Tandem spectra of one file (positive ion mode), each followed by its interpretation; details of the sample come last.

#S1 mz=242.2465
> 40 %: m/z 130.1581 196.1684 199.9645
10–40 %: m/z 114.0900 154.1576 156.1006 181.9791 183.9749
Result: Best ion formula, uncertain: C15H32NO+. This scan alone may not settle the call. Elutes at 84.4 min.

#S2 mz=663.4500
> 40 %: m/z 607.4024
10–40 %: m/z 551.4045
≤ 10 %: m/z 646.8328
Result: The ion is C42H64O4P+. This scan alone may not settle the call. Elutes at 84.9 min.

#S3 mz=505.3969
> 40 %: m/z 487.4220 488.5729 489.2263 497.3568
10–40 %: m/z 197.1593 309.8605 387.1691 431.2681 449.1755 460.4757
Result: Best ion formula, uncertain: C30H53N2O4+. This scan alone may not settle the call. Much of the strong signal is not assigned to this ion. Elutes at 84.3 min.

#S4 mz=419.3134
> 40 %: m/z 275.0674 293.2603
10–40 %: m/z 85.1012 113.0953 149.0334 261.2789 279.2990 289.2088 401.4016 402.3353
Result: Best ion formula, uncertain: C26H43O4+. Much of the strong signal is not assigned to this ion. Elutes at 85.7 min.

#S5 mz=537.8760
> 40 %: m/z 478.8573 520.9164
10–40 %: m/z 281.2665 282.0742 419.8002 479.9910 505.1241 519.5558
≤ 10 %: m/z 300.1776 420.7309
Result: Reads as inorganic or metal-containing ion. This scan alone may not settle the call. Elutes at 85.2 min.

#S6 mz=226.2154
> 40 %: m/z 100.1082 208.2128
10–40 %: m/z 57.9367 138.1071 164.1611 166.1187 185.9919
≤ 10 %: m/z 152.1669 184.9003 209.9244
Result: Best ion formula, uncertain: C14H28NO+. Another ion of the same compound would help confirm this. Much of the strong signal is not assigned to this ion. Elutes at 84.6 min.

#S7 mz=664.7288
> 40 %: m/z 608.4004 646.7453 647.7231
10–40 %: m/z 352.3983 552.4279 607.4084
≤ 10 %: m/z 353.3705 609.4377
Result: Reads as inorganic or metal-containing ion. Elutes at 84.8 min.

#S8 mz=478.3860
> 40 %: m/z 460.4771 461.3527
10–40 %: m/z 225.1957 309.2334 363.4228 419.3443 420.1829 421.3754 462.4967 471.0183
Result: Best ion formula, uncertain: C29H52NO4+. This scan alone may not settle the call. Elutes at 85.1 min.

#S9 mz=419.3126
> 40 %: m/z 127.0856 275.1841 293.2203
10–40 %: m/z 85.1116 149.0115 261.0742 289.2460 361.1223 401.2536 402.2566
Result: Best ion formula, uncertain: C26H43O4+. This scan alone may not settle the call. Much of the strong signal is not assigned to this ion. Elutes at 84.6 min.

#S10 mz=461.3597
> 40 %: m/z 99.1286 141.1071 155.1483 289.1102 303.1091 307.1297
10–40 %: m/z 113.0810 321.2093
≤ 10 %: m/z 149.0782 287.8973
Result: Best ion formula, uncertain: C29H49O4+. Another ion of the same compound would help confirm this. Much of the strong signal is not assigned to this ion. Elutes at 85.5 min.

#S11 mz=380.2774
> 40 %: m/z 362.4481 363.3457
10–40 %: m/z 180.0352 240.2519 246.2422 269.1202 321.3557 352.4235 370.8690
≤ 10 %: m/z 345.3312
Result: Best ion formula, uncertain: C22H38NO4+. Much of the strong signal is not assigned to this ion. Elutes at 83.6 min.

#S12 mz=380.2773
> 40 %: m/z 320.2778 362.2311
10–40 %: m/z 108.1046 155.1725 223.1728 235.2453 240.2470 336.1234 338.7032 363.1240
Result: Best ion formula, uncertain: C22H38NO4+. Elutes at 84.7 min.

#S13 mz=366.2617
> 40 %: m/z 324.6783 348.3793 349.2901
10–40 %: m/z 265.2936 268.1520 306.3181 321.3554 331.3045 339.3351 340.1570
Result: Best ion formula, uncertain: C21H36NO4+. Much of the strong signal is not assigned to this ion. Elutes at 84.7 min.

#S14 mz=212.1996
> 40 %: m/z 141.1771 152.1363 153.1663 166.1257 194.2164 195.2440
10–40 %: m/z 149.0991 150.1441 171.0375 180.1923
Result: The ion is C13H26NO+. This scan alone may not settle the call. Much of the strong signal is not assigned to this ion. Elutes at 83.1 min.

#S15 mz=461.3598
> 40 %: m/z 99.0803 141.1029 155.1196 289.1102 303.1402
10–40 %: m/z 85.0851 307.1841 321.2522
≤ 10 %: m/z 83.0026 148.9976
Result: Best ion formula, uncertain: C29H49O4+. Another ion of the same compound would help confirm this. Much of the strong signal is not assigned to this ion. Elutes at 84.4 min.

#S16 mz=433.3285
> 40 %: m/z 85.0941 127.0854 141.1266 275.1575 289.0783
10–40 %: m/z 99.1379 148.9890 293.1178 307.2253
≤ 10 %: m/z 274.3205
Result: Best ion formula, uncertain: C27H45O4+. Much of the strong signal is not assigned to this ion. Elutes at 85.0 min.

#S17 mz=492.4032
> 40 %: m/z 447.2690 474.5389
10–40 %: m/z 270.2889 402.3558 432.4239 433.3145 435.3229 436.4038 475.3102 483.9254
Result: Best ion formula, uncertain: C30H54NO4+. This scan alone may not settle the call. Elutes at 83.8 min.

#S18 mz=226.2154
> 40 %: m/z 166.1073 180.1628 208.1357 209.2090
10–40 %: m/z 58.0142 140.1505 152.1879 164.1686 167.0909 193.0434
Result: Best ion formula, uncertain: C14H28NO+. This scan alone may not settle the call. Much of the strong signal is not assigned to this ion. Elutes at 85.6 min.

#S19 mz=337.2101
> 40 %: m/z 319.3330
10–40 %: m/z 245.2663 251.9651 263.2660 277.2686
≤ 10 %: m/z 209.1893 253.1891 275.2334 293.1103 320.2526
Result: Best ion formula, uncertain: C18H29N2O4+. This scan alone may not settle the call. Much of the strong signal is not assigned to this ion. Elutes at 83.4 min.

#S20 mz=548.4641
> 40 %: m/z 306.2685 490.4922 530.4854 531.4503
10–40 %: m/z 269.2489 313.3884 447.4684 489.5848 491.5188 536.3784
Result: Best ion formula, uncertain: C34H62NO4+. This scan alone may not settle the call. Elutes at 84.2 min.

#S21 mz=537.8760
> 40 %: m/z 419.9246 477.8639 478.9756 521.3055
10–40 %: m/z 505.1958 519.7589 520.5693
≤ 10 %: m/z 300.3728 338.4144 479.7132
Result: Reads as inorganic or metal-containing ion. This scan alone may not settle the call. Elutes at 84.1 min.

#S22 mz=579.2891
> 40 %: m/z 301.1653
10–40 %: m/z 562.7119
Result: Best ion formula, uncertain: C32H44NaO8+. This scan alone may not settle the call. Elutes at 84.2 min.

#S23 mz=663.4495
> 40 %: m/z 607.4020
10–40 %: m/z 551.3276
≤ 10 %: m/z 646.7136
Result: The ion is C42H64O4P+. This scan alone may not settle the call. Elutes at 83.9 min.

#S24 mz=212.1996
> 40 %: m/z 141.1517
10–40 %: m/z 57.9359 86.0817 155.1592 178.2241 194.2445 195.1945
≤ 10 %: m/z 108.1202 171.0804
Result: Best ion formula, uncertain: C13H26NO+. Elutes at 85.3 min.

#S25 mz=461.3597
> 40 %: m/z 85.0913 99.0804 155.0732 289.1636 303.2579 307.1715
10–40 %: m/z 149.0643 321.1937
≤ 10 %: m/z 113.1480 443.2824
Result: Best ion formula, uncertain: C29H49O4+. This scan alone may not settle the call. Much of the strong signal is not assigned to this ion. Elutes at 83.3 min.

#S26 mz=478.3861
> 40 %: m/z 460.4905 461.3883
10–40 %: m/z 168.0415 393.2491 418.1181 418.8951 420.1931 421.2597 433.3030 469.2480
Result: Best ion formula, uncertain: C29H52NO4+. Elutes at 84.0 min.

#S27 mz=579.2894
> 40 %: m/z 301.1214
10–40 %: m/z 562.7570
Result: Best ion formula, uncertain: C32H44NaO8+. This scan alone may not settle the call. Elutes at 85.3 min.
Chance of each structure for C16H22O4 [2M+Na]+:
- Dibutyl phthalate, CCCCOC(=O)c1ccccc1C(=O)OCCCC (0.24)
- bis(2-methylpropyl) benzene-1,4-dicarboxylate, CC(C)COC(=O)c1ccc(C(=O)OCC(C)C)cc1 (0.03)
- none of these (0.73)
Assigned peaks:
- 301.1214 C21H17O2+

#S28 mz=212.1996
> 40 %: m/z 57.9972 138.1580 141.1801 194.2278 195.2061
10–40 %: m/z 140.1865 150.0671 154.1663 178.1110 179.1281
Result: Best ion formula, uncertain: C13H26NO+. Much of the strong signal is not assigned to this ion. Elutes at 84.2 min.

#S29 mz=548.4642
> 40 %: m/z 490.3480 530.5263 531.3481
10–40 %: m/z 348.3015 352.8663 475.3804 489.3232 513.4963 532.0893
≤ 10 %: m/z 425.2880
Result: Best ion formula, uncertain: C34H62NO4+. This scan alone may not settle the call. Elutes at 83.1 min.

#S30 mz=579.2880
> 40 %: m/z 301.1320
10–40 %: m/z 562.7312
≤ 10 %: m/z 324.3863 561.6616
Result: Best ion formula, uncertain: C32H44NaO8+. This scan alone may not settle the call. Much of the strong signal is not assigned to this ion. Elutes at 83.2 min.

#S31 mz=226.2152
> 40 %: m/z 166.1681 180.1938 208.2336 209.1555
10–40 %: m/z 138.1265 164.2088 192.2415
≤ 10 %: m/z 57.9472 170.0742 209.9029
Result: Best ion formula, uncertain: C14H28NO+. This scan alone may not settle the call. Much of the strong signal is not assigned to this ion. Elutes at 83.5 min.

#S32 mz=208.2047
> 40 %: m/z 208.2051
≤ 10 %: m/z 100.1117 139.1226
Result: The ion is C14H26N+. This scan alone may not settle the call. Elutes at 85.0 min.
Assigned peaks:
- 100.1117 C6H14N+
- 208.2051 C14H26N+ (precursor)

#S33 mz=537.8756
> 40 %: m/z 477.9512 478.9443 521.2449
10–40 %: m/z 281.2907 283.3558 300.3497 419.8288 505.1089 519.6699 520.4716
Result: Reads as inorganic or metal-containing ion. This scan alone may not settle the call. Elutes at 83.1 min.

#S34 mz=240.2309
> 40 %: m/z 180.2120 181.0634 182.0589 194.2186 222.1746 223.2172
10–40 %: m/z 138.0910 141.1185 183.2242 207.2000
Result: Best ion formula, uncertain: C15H30NO+. Much of the strong signal is not assigned to this ion. Elutes at 84.9 min.

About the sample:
Source: Homo sapiens
MS platform: LTQ Orbitrap Velos
Preparation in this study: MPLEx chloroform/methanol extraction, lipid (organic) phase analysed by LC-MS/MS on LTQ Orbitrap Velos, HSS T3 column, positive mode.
Sample: extract: MPLEx chloroform phase (lipids); material: primary human microvascular endothelial cells; method: lipidomics, positive mode, HSS T3 column, LTQ Orbitrap Velos; treatment: icMERS-CoV infection; time: 36 h
Title: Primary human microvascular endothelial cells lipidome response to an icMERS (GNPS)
